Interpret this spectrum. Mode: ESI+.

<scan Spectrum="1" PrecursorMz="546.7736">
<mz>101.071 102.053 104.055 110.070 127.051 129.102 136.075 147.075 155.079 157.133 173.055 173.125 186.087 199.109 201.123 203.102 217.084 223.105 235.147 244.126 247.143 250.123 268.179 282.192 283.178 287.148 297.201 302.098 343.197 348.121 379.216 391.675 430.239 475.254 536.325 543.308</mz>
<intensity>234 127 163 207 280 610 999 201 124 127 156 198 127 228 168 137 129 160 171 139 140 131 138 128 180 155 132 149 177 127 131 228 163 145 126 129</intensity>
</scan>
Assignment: Fragments with one fitting formula: 147.075 C5H11N2O3+, 101.071 C4H9N2O+. No formula scored well. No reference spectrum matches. RT = 3.3 min

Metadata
Species: Homo sapiens
Acquired on: maXis
Sample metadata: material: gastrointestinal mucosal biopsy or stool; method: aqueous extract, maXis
Study: Human dataset
